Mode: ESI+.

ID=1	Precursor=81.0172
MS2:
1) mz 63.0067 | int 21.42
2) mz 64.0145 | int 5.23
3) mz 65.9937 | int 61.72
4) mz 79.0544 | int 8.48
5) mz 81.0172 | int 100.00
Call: Mass differences fit H2O to 63.0067. Formula: undetermined. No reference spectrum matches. It comes off at 29.5 min.

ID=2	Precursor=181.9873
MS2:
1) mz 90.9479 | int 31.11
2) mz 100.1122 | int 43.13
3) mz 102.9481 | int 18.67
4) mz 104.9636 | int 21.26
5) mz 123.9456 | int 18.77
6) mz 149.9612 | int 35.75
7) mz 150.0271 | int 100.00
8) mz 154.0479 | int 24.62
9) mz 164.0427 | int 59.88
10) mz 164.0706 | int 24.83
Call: Likely iron adduct ion: FeC3H10O5+. This scan alone may not settle the call. It comes off at 29.5 min.

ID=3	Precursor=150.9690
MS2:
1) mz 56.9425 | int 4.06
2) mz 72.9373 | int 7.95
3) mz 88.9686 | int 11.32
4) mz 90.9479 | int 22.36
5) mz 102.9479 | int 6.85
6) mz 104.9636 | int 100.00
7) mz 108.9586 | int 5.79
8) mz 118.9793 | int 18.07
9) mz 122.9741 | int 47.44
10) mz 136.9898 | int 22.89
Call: Likely inorganic or metal-containing ion. It comes off at 29.5 min.

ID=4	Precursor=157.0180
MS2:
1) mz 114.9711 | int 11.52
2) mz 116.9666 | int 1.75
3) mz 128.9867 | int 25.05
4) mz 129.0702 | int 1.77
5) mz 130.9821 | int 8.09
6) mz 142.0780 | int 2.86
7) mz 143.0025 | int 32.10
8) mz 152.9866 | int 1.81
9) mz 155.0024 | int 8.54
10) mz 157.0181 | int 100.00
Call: Mass differences fit C2H4 to 128.9867, C3H6 to 114.9711. Formula: undetermined. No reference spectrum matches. It comes off at 29.5 min.

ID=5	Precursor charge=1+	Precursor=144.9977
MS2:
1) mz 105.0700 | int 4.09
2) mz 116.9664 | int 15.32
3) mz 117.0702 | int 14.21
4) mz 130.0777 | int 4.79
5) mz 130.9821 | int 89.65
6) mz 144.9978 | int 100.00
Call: Likely inorganic or metal-containing ion. It comes off at 29.5 min.

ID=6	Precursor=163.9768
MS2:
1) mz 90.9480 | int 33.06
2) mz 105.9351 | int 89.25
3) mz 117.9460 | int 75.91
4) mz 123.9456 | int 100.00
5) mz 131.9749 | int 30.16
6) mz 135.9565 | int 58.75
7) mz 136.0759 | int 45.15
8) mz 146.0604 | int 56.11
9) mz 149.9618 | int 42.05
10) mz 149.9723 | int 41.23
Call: Likely inorganic or metal-containing ion. It comes off at 29.5 min.

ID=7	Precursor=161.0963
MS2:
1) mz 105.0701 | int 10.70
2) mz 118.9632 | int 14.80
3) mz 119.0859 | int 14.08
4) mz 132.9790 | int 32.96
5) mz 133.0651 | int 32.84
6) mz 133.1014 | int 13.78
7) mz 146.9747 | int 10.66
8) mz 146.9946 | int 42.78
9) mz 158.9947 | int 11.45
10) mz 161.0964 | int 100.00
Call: Mass differences fit CO to 133.1014, C2H4 to 133.0651, C2H2O to 119.0859. Fragments: 133.0651 C9H9O+, 119.0859 C9H11+. Ion formula probably C11H13O+. It comes off at 29.5 min.

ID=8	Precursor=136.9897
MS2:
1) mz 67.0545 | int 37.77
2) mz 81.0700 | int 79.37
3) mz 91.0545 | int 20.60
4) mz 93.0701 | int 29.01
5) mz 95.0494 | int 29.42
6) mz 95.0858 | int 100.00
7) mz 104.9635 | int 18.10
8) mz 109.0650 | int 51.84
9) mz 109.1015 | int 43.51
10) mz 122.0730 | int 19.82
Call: Mass differences fit CH4O to 104.9635. Formula: undetermined. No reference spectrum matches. It comes off at 29.5 min.

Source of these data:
Instrument: Q Exactive HF
This injection: setting: river, Luxembourg monitoring; material: river surface water; extract: solid-phase extraction (HLB disk), acetonitrile/water 10:90; method: LC-HRMS Q Exactive HF, positive mode
Title: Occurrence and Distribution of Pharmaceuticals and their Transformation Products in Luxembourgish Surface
